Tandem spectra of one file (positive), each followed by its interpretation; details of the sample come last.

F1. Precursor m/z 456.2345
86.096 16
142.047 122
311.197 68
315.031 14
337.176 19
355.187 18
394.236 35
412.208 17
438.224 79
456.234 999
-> C24H35NNaO6+; most likely C24H35NO6 as [M+Na]+. No structure assigned. A better scan would help confirm this. Estimated probability 0.86. Eluted at 5.4 min.
Peaks:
m/z 86.096 C5H12N+
m/z 142.047 C4H9NNaO3+
m/z 311.197 C19H28NaO2+
m/z 337.176 C20H26NaO3+
m/z 355.187 C20H28NaO4+
m/z 412.208 C22H31NNaO5+ (C2H4O lost)
m/z 438.224 C24H33NNaO5+ (H2O lost)
m/z 456.234 C24H35NNaO6+ (precursor)

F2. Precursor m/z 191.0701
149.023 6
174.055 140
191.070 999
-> Reads as calcium adduct ion (CaC5H15N2O3+). Estimated probability 0.62. Eluted at 5.5 min.

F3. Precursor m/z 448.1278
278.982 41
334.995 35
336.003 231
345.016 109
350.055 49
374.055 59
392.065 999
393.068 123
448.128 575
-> Reads as metal adduct ion. Estimated probability 0.50. Eluted at 5.5 min.

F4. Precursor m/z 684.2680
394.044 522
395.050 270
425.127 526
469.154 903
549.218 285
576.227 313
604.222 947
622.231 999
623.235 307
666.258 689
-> Mass differences fit H2O to 666.258. Formula: undetermined. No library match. Eluted at 5.5 min.

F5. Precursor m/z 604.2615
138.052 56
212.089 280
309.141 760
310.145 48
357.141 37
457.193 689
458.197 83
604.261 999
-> C31H39N3NaO8+; most likely C31H39N3O8 as [M+Na]+. No structure assigned. Estimated probability 0.78. Eluted at 5.5 min.
Peaks:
m/z 138.052 C5H9NNaO2+
m/z 212.089 C8H15NNaO4+
m/z 309.141 C13H22N2NaO5+
m/z 357.141 C17H22N2NaO5+
m/z 457.193 C22H30N2NaO7+
m/z 604.261 C31H39N3NaO8+ (precursor)

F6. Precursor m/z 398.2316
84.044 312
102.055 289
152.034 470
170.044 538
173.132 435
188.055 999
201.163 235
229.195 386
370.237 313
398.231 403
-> C24H32NO4+; most likely C24H31NO4 as [M+H]+. No structure assigned. Estimated probability 0.92. Eluted at 5.5 min.
Structure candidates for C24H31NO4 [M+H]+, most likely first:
Altercrasin E, CC=CC1C=C2C=CC3CC(C)CCC3C2(C)C(=O)C12C(=O)NC(C(C)O)C2=O, p=0.15
CC=CC=CC1C=CC2CC(C)C=CC2C1(C)C(O)=C1C(=O)NC(C(C)O)C1=O (in silico), p=0.10
not listed, p=0.75
Peaks:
m/z 84.044 C4H6NO+
m/z 102.055 C4H8NO2+
m/z 152.034 C7H6NO3+
m/z 170.044 C7H8NO4+
m/z 173.132 C13H17+
m/z 201.163 C15H21+
m/z 229.195 C17H25+
m/z 370.237 C23H32NO3+ (CO lost)
m/z 398.231 C24H32NO4+ (precursor)

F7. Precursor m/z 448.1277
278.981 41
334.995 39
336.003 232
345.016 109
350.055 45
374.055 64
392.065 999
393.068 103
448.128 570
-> Reads as metal adduct ion. Estimated probability 0.50. Eluted at 5.7 min.

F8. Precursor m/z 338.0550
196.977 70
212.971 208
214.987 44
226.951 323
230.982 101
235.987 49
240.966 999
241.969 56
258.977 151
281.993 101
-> Reads as inorganic or metal-containing ion. Estimated probability 0.80. Eluted at 5.7 min.

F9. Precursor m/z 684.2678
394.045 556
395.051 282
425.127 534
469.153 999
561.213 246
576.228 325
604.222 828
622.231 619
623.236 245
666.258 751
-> Mass differences fit H2O to 666.258. Formula: undetermined. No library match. Eluted at 5.7 min.

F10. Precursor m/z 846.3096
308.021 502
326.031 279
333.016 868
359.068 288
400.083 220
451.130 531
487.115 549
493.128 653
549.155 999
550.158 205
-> Formula: undetermined. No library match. Eluted at 5.8 min.

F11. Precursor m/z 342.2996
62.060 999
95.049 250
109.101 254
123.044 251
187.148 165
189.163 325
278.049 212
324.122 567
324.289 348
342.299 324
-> C20H40NO3+; most likely C20H39NO3 as [M+H]+. No structure assigned. Estimated probability 0.96. Eluted at 5.8 min.
Peaks:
m/z 62.060 C2H8NO+
m/z 95.049 C6H7O+
m/z 109.101 C8H13+
m/z 123.044 C7H7O2+
m/z 187.148 C14H19+
m/z 324.289 C20H38NO2+ (H2O lost)
m/z 342.299 C20H40NO3+ (precursor)

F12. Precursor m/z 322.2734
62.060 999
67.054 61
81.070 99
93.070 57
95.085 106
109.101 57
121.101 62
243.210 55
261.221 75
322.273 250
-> Tentatively the lipid NAE 18:3 (C20H35NO2, [M+H]+). Estimated probability 0.98. Eluted at 5.8 min.
Peaks:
m/z 62.060 C2H8NO+
m/z 67.054 C5H7+
m/z 81.070 C6H9+
m/z 93.070 C7H9+
m/z 95.085 C7H11+
m/z 109.101 C8H13+
m/z 121.101 C9H13+
m/z 243.210 C18H27+ (C2H9NO2 lost)
m/z 261.221 C18H29O+ (C2H7NO lost)
m/z 322.273 C20H36NO2+ (precursor)

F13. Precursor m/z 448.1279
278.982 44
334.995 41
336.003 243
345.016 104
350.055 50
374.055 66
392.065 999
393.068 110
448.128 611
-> Reads as metal adduct ion. Estimated probability 0.50. Eluted at 5.8 min.

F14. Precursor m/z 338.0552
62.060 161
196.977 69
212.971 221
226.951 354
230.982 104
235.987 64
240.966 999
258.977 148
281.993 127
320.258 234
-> Reads as inorganic or metal-containing ion. A better scan would help confirm this. Estimated probability 0.78. Eluted at 5.8 min.

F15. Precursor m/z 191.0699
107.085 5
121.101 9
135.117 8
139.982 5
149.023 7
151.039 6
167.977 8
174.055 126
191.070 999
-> Reads as calcium adduct ion (CaC5H15N2O3+). Estimated probability 0.57. Eluted at 5.8 min.

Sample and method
Organism: Alternaria
MS platform: Q Exactive
Sample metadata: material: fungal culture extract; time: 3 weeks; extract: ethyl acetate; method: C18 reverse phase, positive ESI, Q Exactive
Study: Chemical and Genetic Fungal Diversity
Tags: LCMS, ALTERNARIA
Accession: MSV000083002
